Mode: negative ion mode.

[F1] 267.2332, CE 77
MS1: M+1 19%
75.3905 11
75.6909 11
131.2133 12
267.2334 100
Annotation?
Ion formula probably C17H31O2-. This scan alone may not settle the call. RT 9.5 min.

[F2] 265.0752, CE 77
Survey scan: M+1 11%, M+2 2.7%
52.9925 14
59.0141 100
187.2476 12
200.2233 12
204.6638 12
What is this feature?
Ion formula probably C10H17O6S-. (p = 0.83). RT 9.5 min.
Annotated peaks: m/z 59.0141 C2H3O2-

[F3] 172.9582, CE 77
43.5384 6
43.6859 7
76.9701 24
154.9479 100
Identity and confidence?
Ion formula probably C2H5O5S2-. This scan alone may not settle the call. (p = 0.84). RT 9.5 min.
Annotated peaks: m/z 76.9701 CHO2S-; m/z 154.9479 C2H3O4S2-

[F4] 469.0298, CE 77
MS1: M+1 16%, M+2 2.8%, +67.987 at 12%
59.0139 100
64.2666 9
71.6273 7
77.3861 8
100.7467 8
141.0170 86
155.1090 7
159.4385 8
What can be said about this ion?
Likely salt cluster ion: C12H18O12Na5-. This scan alone may not settle the call. (p = 0.90). RT 9.6 min.

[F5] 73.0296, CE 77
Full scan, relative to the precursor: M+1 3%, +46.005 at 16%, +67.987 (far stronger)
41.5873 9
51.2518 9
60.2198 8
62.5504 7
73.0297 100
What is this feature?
Ion formula probably C3H5O2-. This scan alone may not settle the call. RT 9.6 min.

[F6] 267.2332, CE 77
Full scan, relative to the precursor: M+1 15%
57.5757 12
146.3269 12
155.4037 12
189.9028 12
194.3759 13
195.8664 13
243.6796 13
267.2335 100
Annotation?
Ion formula probably C17H31O2-. This scan alone may not settle the call. RT 9.6 min.

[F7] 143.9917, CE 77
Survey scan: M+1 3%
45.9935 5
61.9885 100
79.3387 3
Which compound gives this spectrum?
Likely salt cluster ion: C2H3NO5Na-. (p = 0.97). RT 9.6 min.

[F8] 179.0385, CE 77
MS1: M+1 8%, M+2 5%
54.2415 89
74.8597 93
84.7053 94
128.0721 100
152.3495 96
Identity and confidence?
Ion formula probably C6H11O4S-. This scan alone may not settle the call. Some main peaks are unassigned, so the spectrum may be mixed. RT 9.6 min.

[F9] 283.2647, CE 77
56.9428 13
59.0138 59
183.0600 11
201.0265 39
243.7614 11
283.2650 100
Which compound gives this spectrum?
C18H35O2-; most likely C18H36O2 as [M-H]-. No structure assigned. The spectrum may be mixed. RT 9.6 min.

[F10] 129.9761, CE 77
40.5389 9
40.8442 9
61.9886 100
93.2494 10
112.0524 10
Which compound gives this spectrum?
Likely salt cluster ion: CHNO5Na-. This scan alone may not settle the call. (p = 0.95). RT 9.6 min.

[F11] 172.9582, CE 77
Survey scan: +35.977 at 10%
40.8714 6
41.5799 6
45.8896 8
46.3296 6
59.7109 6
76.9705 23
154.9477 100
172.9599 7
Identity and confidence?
Ion formula probably C2H5O5S2-. This scan alone may not settle the call. (p = 0.70). RT 9.6 min.
Annotated peaks: m/z 76.9705 CHO2S-; m/z 154.9477 C2H3O4S2-; m/z 172.9599 C2H5O5S2- precursor

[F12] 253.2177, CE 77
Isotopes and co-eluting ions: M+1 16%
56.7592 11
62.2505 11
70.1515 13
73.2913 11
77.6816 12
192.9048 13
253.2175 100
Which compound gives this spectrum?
Composition C16H29O2-; not identified further. This scan alone may not settle the call. RT 9.5 min.

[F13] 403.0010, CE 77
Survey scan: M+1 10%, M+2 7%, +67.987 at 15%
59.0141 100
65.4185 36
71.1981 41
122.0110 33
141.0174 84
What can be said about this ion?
Likely salt cluster ion: C10H15O10Na3K-. This scan alone may not settle the call. (p = 0.94). RT 9.6 min.

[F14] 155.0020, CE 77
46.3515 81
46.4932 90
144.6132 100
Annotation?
Ion formula probably C3H7O5S-. This scan alone may not settle the call. RT 9.6 min.

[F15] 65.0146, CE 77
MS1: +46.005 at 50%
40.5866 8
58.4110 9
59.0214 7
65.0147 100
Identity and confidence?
Ion formula probably C3HN2-. This scan alone may not settle the call. RT 9.5 min.

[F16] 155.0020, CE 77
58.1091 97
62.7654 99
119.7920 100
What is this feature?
Ion formula probably C3H7O5S-. This scan alone may not settle the call. RT 9.5 min.

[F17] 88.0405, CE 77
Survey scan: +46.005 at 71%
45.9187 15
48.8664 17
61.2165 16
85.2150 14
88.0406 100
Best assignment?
Composition C3H6NO2-; not identified further. This scan alone may not settle the call. RT 9.5 min.

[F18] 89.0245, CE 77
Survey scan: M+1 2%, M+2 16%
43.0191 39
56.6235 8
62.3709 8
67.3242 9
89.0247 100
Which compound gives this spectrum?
Composition C3H5O3-; not identified further. This scan alone may not settle the call. (p = 0.98). RT 9.5 min.
Annotated peaks: m/z 43.0191 C2H3O-; m/z 89.0247 C3H5O3- precursor

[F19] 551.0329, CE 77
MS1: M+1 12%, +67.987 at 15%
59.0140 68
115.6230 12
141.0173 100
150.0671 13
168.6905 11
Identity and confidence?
Likely salt cluster ion: C14H21O14Na6-. This scan alone may not settle the call. (p = 0.92). RT 9.6 min.

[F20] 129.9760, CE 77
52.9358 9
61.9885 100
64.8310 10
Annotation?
Likely salt cluster ion: CHNO5Na-. This scan alone may not settle the call. (p = 0.95). RT 9.5 min.

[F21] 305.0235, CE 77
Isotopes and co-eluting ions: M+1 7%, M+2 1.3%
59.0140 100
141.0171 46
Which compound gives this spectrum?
Likely salt cluster ion: C8H12O8Na3-. This scan alone may not settle the call. (p = 0.95). RT 9.6 min.

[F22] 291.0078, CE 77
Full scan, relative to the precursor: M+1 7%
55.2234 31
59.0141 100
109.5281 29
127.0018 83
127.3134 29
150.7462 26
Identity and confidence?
Composition C7H14Cl2N2O4P-; not identified further. This scan alone may not settle the call. Some main peaks are unassigned, so the spectrum may be mixed. RT 9.5 min.

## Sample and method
Organism: Escherichia coli
Mass spectrometer: Thermo Orbitrap Exploris 240
Strain: clinical isolate
Dose: 4x MIC
Time: 4 h
Material: bacterial cell pellet
Data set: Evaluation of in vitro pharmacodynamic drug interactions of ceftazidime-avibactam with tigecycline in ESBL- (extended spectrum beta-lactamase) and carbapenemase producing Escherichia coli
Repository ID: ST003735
